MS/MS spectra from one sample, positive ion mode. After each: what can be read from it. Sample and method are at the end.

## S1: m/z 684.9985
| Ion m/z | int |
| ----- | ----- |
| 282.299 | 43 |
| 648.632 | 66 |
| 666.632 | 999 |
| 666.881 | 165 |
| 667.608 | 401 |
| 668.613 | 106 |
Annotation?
Likely inorganic or metal-containing ion. Retention 18.2 min.

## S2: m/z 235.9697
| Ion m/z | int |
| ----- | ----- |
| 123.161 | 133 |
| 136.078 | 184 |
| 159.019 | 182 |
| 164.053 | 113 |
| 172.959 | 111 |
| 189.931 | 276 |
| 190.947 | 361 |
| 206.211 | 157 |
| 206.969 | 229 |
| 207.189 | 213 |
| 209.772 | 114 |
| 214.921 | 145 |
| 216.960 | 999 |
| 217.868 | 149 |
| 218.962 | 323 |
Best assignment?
Likely inorganic or metal-containing ion. Retention 18.7 min.

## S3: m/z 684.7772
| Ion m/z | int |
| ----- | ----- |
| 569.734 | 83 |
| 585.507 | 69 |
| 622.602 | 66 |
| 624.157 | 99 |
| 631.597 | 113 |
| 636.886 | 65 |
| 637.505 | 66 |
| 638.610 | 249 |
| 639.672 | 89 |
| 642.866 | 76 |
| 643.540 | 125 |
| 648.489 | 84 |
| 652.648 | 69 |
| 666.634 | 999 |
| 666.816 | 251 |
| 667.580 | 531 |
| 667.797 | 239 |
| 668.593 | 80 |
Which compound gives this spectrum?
Likely inorganic or metal-containing ion. Retention 18.8 min.

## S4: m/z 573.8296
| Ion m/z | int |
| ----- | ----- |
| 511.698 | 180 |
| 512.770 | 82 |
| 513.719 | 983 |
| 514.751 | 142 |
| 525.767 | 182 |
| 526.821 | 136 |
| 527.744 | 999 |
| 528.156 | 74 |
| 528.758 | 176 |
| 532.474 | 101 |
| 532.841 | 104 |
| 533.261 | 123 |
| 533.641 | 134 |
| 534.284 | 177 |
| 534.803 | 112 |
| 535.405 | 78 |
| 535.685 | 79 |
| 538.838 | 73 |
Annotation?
Likely inorganic or metal-containing ion. Retention 19.0 min.

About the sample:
Species: Fungi
Acquired on: amaZon X
Preparation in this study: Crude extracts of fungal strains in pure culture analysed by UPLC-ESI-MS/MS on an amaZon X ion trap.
Method: UPLC-ESI-MS/MS, amaZon X
Setting: root endosphere isolate
Material: crude extract of pure fungal culture
Project: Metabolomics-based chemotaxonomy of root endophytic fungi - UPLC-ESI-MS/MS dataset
